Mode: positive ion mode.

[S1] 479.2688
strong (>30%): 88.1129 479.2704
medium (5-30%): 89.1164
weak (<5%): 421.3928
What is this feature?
Tentative composition C28H41NaO3P+. This ion alone may not settle the call. Eluted at 226 s.

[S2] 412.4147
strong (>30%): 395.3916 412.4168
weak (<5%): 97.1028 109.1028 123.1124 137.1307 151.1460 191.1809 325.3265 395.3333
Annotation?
Tentative composition C26H54NO2+. This ion alone may not settle the call. Eluted at 228 s.

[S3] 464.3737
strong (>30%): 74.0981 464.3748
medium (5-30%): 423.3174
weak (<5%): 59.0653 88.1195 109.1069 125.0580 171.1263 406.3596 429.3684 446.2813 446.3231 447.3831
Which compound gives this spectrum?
Tentative composition C28H50NO4+. A better scan would help confirm this. Eluted at 228 s.

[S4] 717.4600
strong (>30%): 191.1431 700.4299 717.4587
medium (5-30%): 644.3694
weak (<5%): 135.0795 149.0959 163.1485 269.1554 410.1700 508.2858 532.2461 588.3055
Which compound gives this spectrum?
Tentatively Antioxidant TH-1790, Cc1cc(C(C)(C)C)c(O)c(C)c1Cn1c(=O)n(Cc2c(C)cc(C(C)(C)C)c(O)c2C)c(=O)n(Cc2c(C)cc(C(C)(C)C)c(O)c2C)c1=O (C42H57N3O6, [M+NH4]+). Estimated probability 0.65. Eluted at 229 s.
Structure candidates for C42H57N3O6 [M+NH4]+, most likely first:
- Antioxidant TH-1790, Cc1cc(C(C)(C)C)c(O)c(C)c1Cn1c(=O)n(Cc2c(C)cc(C(C)(C)C)c(O)c2C)c(=O)n(Cc2c(C)cc(C(C)(C)C)c(O)c2C)c1=O 65%
- not listed 35%
Annotated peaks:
- 149.0959 = C10H13O+
- 191.1431 = C13H19O+
- 410.1700 = C22H24N3O5+
- 532.2461 = C30H34N3O6+
- 588.3055 = C34H42N3O6+
- 644.3694 = C38H50N3O6+
- 700.4299 = C42H58N3O6+
- 717.4587 = C42H61N4O6+ (precursor)

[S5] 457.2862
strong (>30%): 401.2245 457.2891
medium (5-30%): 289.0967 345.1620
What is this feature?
C28H42O3P+; most likely C28H41O3P as [M+H]+. No structure assigned. Estimated probability 0.71. Eluted at 225 s.
Structure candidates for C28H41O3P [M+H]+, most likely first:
- CC(C)(C)c1cc(C(C)(C)C)c2op(O)oc3c(C(C)(C)C)cc(C(C)(C)C)cc3c2c1 27%
- not listed 73%
Annotated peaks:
- 345.1620 = C20H26O3P+
- 401.2245 = C24H34O3P+
- 457.2891 = C28H42O3P+ (precursor)

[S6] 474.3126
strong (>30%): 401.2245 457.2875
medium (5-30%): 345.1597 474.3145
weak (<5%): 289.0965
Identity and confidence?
Tentative composition C28H45NO3P+. This ion alone may not settle the call. Estimated probability 0.66. Eluted at 226 s.
Annotated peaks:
- 401.2245 = C24H34O3P+
- 457.2875 = C28H42O3P+
- 474.3145 = C28H45NO3P+ (precursor)

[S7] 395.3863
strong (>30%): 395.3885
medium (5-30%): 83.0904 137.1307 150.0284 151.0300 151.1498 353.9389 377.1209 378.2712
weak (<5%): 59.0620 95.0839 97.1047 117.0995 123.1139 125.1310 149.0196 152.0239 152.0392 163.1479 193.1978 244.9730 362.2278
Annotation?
Tentative composition C26H51O2+. A better scan would help confirm this. Eluted at 228 s.

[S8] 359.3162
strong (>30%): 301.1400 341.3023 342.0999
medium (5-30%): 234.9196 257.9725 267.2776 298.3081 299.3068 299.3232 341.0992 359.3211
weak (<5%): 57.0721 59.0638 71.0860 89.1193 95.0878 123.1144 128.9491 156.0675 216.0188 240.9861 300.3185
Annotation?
Tentative composition C21H43O4+. Eluted at 223 s.

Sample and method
Species: Mus musculus
Study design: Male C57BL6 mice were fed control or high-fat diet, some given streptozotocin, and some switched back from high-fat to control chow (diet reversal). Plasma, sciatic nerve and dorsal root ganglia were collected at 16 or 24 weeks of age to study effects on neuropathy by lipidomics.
Material: dorsal root ganglia
Time: 16 weeks of age
Treatment: high-fat diet plus streptozotocin
Strain: C57BL/6
Title: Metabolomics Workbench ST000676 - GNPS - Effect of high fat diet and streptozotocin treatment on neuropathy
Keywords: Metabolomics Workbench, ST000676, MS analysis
